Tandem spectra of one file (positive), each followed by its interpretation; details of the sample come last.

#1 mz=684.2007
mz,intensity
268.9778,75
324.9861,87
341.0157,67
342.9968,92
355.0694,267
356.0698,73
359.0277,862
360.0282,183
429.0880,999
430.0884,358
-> Reads as siloxane background ion. Confidence 0.95. It comes off at 11.1 min.

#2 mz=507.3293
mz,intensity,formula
171.0635,28,
243.1196,92,C10H20NaO5+
259.1158,30,
268.2995,465,
269.3022,51,
287.1469,28,C12H24NaO6+
301.0598,24,
381.1878,290,C18H30NaO7+ (loss of C9H18)
421.2189,207,C21H34NaO7+ (loss of C6H14)
507.3285,999,C27H48NaO7+ (precursor)
-> Likely formula C27H48O7 ([M+Na]+, ion C27H48NaO7+). Confidence 0.78. It comes off at 11.1 min.
Structure candidates for C27H48O7 [M+Na]+, most likely first: 0.19 CCCCCCC(C)(C)c1ccc(OCCOCCOCCOCCOCCOCCO)cc1; 0.04 CCC(C)(CC(C)(C)C)c1ccc(OCCOCCOCCOCCOCCOCCO)cc1 (in silico); 0.03 CCCCCC(C)(CC)c1ccc(OCCOCCOCCOCCOCCOCCO)cc1; 0.03 CCC(C)(C)CC(C)(C)c1ccc(OCCOCCOCCOCCOCCOCCO)cc1 (in silico); 0.71 not listed

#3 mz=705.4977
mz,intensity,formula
327.0774,151,C18H16O4P+
328.0806,32,
453.2183,399,C27H34O4P+
454.2216,105,
579.3589,999,C36H52O4P+ (loss of C9H18)
580.3620,334,
-> Likely formula C45H69O4P ([M+H]+, ion C45H70O4P+). Likely class: Organic phosphoric acids and derivatives. Confidence 0.70. It comes off at 11.1 min.
Structure candidates for C45H69O4P [M+H]+, most likely first: 0.09 tris(4-nonylphenyl) phosphate, CCCCCCCCCc1ccc(OP(=O)(Oc2ccc(CCCCCCCCC)cc2)Oc2ccc(CCCCCCCCC)cc2)cc1; 0.08 tris(2-nonylphenyl) phosphate, CCCCCCCCCc1ccccc1OP(=O)(Oc1ccccc1CCCCCCCCC)Oc1ccccc1CCCCCCCCC; 0.04 tris[2-(7-methyloctyl)phenyl] phosphate, CC(C)CCCCCCc1ccccc1OP(=O)(Oc1ccccc1CCCCCCC(C)C)Oc1ccccc1CCCCCCC(C)C; 0.79 not listed

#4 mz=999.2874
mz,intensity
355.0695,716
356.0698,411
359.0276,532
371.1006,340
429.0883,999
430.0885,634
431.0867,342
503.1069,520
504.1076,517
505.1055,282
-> Reads as siloxane background ion. Confidence 0.95. It comes off at 11.1 min.

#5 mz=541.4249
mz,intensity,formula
177.1272,55,C12H17O+
191.1427,106,C13H19O+
195.1375,305,C12H19O2+
196.1405,33,
209.1532,999,C13H21O2+
210.1567,94,
333.2779,274,C22H37O2+
334.2804,39,
347.2938,155,C23H39O2+ (loss of C12H18O2)
348.2955,34,
-> Ion formula probably C35H57O4+. Confidence 0.61. It comes off at 11.2 min.

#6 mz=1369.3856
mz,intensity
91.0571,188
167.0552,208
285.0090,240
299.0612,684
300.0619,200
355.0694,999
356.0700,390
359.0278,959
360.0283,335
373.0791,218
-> Reads as siloxane background ion. Confidence 0.95. It comes off at 11.2 min.

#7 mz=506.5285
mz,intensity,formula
97.1009,11,
239.2367,22,C16H31O+
256.2632,10,
268.2997,399,C18H38N+
269.3030,72,
506.5293,999,C34H68NO+ (precursor)
-> Tentatively N-[(Z)-octadec-9-enyl]hexadecanamide, CCCCCCCCC=CCCCCCCCCNC(=O)CCCCCCCCCCCCCCC or a related isomer (C34H67NO, [M+H]+). Likely class: Fatty Acyls. Confidence 0.61. It comes off at 11.2 min.
Structure candidates for C34H67NO [M+H]+, most likely first: 0.61 N-[(Z)-octadec-9-enyl]hexadecanamide, CCCCCCCCC=CCCCCCCCCNC(=O)CCCCCCCCCCCCCCC; 0.39 not listed

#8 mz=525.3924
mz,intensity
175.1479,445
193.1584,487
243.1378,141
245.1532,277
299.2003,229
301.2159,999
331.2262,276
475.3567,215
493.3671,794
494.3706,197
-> Neutral losses: CH4O to 493.3671. Formula candidates: C34H53O4+ (score 0.55, explains 86%). If C34H53O4+: main product ions: 493.3671 C33H49O3+, 475.3567 C33H47O2+, 331.2262 C21H31O3+, 301.2159 C20H29O2+, 299.2003 C20H27O2+, 245.1532 C16H21O2+, 243.1378 C16H19O2+, 193.1584 C13H21O+, 175.1479 C13H19+. It comes off at 11.2 min.

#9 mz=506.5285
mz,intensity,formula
256.2633,33,
268.2995,999,C18H38N+
269.3029,166,
381.1879,70,
421.2190,42,
504.8981,22,
-> Tentatively N-[(Z)-octadec-9-enyl]hexadecanamide, CCCCCCCCC=CCCCCCCCCNC(=O)CCCCCCCCCCCCCCC or a related isomer (C34H67NO, [M+H]+). Likely class: Fatty Acyls. Confidence 0.61. It comes off at 11.2 min.
Structure candidates for C34H67NO [M+H]+, most likely first: 0.61 N-[(Z)-octadec-9-enyl]hexadecanamide, CCCCCCCCC=CCCCCCCCCNC(=O)CCCCCCCCCCCCCCC; 0.39 not listed

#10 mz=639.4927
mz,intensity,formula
287.1476,77,C14H23O6+
294.2446,77,
333.2801,97,
343.1334,95,
344.1352,90,
375.1986,86,
513.2656,96,
553.2966,285,
621.4828,999,C36H65N2O6+ (loss of H2O)
637.8939,79,
-> [M+H]+ of C36H66N2O7; probably CC(C)CCCCCCCC=CCCC(=O)OC(CCCCCCCCCCC(C)C)CC(=O)NCC(=O)NC(CO)C(=O)O or a near isomer. Confidence 0.70. It comes off at 11.3 min.
Structure candidates for C36H66N2O7 [M+H]+, most likely first: 0.70 CC(C)CCCCCCCC=CCCC(=O)OC(CCCCCCCCCCC(C)C)CC(=O)NCC(=O)NC(CO)C(=O)O; 0.30 not listed

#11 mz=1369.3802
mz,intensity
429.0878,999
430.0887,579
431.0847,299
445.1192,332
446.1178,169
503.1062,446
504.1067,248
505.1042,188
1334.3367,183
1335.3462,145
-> Reads as siloxane background ion. A better scan would help confirm this. Confidence 0.93. It comes off at 11.3 min.

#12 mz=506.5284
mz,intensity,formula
243.1197,29,
256.2627,29,
268.2996,999,C18H38N+
269.3028,141,
381.1884,115,
421.2194,77,
504.8995,29,
506.5275,23,C34H68NO+ (precursor)
-> Likely formula C34H67NO ([M+H]+, ion C34H68NO+). A better scan would help confirm this. Confidence 0.92. It comes off at 11.3 min.
Structure candidates for C34H67NO [M+H]+, most likely first: 0.45 N-[(Z)-octadec-9-enyl]hexadecanamide, CCCCCCCCC=CCCCCCCCCNC(=O)CCCCCCCCCCCCCCC; 0.55 not listed

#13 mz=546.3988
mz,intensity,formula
89.0593,620,
121.0644,140,C8H9O+
133.0857,999,
165.0907,419,C10H13O2+
177.1117,255,
209.1167,279,C12H17O3+
247.2055,290,C17H27O+
291.2314,804,C19H31O2+
335.2580,143,
403.2317,344,C20H35O8+ (loss of C9H21N)
-> Tentatively CCCCCCCCCc1ccc(OCCOCCOCCOCCOCCOCCOCCO)cc1 or a related isomer (C29H52O8, [M+NH4]+). Likely class: Benzene and substituted derivatives. Confidence 0.52. It comes off at 11.4 min.
Structure candidates for C29H52O8 [M+NH4]+, most likely first: 0.11 CCCCCCCCCc1ccc(OCCOCCOCCOCCOCCOCCOCCO)cc1; 0.11 CCCCCCC(C)(C)c1ccc(OCCOCCOCCOCCOCCOCCOCCO)cc1; 0.78 not listed

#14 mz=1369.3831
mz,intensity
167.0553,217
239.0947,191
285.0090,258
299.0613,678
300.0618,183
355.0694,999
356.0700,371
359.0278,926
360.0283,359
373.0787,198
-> Reads as siloxane background ion. Confidence 0.95. It comes off at 11.4 min.

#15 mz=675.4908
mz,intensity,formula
421.2671,83,
435.2823,377,
542.4534,110,
570.4482,195,
588.4590,999,
589.4631,100,
613.4904,113,C36H66N2NaO4+ (loss of CH2O3)
657.4805,589,C37H66N2NaO6+ (loss of H2O)
658.4822,114,
675.4915,280,C37H68N2NaO7+ (precursor)
-> Tentatively CC(C)CCCCCCCC=CCCC(=O)OC(CCCCCCCCCCCC(C)C)CC(=O)NCC(=O)NC(CO)C(=O)O or a related isomer (C37H68N2O7, [M+Na]+). Likely class: Carboxylic acids and derivatives. Confidence 0.52. It comes off at 11.5 min.
Structure candidates for C37H68N2O7 [M+Na]+, most likely first: 0.38 CC(C)CCCCCCCC=CCCC(=O)OC(CCCCCCCCCCCC(C)C)CC(=O)NCC(=O)NC(CO)C(=O)O; 0.13 CCCCCC=CCCCCCCCC(=O)OC(CCCCCCCC)CCCCCCCC(=O)NCC(=O)NC(CO)C(=O)O; 0.03 CCCCCC=CCCCCCCCC(=O)OC(CCCCCCC)CCCCCCCCC(=O)NCC(=O)NC(CO)C(=O)O (in silico); 0.46 not listed

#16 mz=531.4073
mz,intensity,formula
251.0463,82,
273.1877,292,C15H29O2S+
274.1910,51,
291.1985,212,C15H31O3S+
345.2085,999,C18H33O4S+ (loss of C12H26O)
346.2115,202,
377.1860,113,
405.2171,100,
503.3281,76,
513.3927,40,
-> Likely formula C30H58O5S ([M+H]+, ion C30H59O5S+). Likely class: Carboxylic acids and derivatives. A better scan would help confirm this. Confidence 0.93. It comes off at 11.5 min.
Structure candidates for C30H58O5S [M+H]+, most likely first: 0.30 Didodecyl 3,3'-sulphinylbispropionate, CCCCCCCCCCCCOC(=O)CC[S+]([O-])CCC(=O)OCCCCCCCCCCCC; 0.04 CCCCCCCCCCCCOC(=O)CCSCCC(=O)OCCCCCCC(O)CCCCC; 0.03 CCCCCCCCCCCCOC(=O)CCSCC(O)C(=O)OCCCCCCCCCCCC; 0.03 CCCCCCCCCCCCOC(=O)CCSCCC(=O)OCCCCCCCCCCCCO (in silico); 0.60 not listed

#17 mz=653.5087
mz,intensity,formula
308.2578,101,C19H34NO2+
309.2616,20,
328.2477,32,
395.2895,70,C22H39N2O4+
413.3003,52,C22H41N2O5+
548.4662,26,
635.4982,999,C37H67N2O6+ (loss of H2O)
636.5013,443,
637.5047,43,
-> Likely formula C37H68N2O7 ([M+H]+, ion C37H69N2O7+). Likely class: Carboxylic acids and derivatives. A better scan would help confirm this. Confidence 0.91. It comes off at 11.5 min.
Structure candidates for C37H68N2O7 [M+H]+, most likely first: 0.17 CC(C)CCCCCCCC=CCCC(=O)OC(CCCCCCCCCCCC(C)C)CC(=O)NCC(=O)NC(CO)C(=O)O; 0.13 CCCCCC=CCCCCCCCC(=O)OC(CCCCCCCC)CCCCCCCC(=O)NCC(=O)NC(CO)C(=O)O; 0.70 not listed

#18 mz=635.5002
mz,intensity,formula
303.2315,49,C20H31O2+
381.2753,46,C21H37N2O4+
395.2898,999,C22H39N2O4+
396.2932,213,
399.2863,39,
413.3003,655,C22H41N2O5+
414.3034,150,
617.4113,145,
617.5089,85,
618.4175,76,
-> Ion formula probably C37H67N2O6+. Confidence 0.69. It comes off at 11.5 min.

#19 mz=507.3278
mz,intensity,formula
171.0624,41,C6H12NaO4+
243.1199,95,C10H20NaO5+
259.1143,35,C10H20NaO6+
268.2998,130,
287.1453,39,C12H24NaO6+
381.1878,333,C18H30NaO7+ (loss of C9H18)
421.2189,226,C21H34NaO7+ (loss of C6H14)
489.2268,35,
505.3245,36,
507.3286,999,
-> Likely formula C27H48O7 ([M+Na]+, ion C27H48NaO7+). Confidence 0.82. It comes off at 11.5 min.
Structure candidates for C27H48O7 [M+Na]+, most likely first: 0.19 CCCCCCC(C)(C)c1ccc(OCCOCCOCCOCCOCCOCCO)cc1; 0.04 CCC(C)(CC(C)(C)C)c1ccc(OCCOCCOCCOCCOCCOCCO)cc1 (in silico); 0.03 CCCCCC(C)(CC)c1ccc(OCCOCCOCCOCCOCCOCCO)cc1; 0.03 CCC(C)(C)CC(C)(C)c1ccc(OCCOCCOCCOCCOCCOCCO)cc1 (in silico); 0.71 not listed

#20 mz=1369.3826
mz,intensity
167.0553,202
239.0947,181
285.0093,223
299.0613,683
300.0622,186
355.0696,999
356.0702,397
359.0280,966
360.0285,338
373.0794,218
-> Reads as siloxane background ion. Confidence 0.95. It comes off at 11.5 min.

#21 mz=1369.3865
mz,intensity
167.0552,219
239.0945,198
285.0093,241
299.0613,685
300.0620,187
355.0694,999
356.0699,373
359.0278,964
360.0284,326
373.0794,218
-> Reads as siloxane background ion. Confidence 0.95. It comes off at 11.7 min.

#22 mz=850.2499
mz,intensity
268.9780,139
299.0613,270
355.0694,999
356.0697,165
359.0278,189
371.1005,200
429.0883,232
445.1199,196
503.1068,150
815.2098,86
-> Reads as siloxane background ion. Confidence 0.95. It comes off at 11.7 min.

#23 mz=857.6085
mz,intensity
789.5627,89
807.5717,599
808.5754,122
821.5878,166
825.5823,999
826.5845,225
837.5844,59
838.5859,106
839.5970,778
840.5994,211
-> Neutral losses: H2O to 839.5970, CH4O to 825.5823, 2 H2O to 821.5878. It comes off at 11.9 min.

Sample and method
Organism: Ostreopsis
Instrument: LTQ Orbitrap Elite
Material: culture supernatant
Extract: PPL solid phase extraction at pH 8
Method: HCD 25 fragmentation
Study: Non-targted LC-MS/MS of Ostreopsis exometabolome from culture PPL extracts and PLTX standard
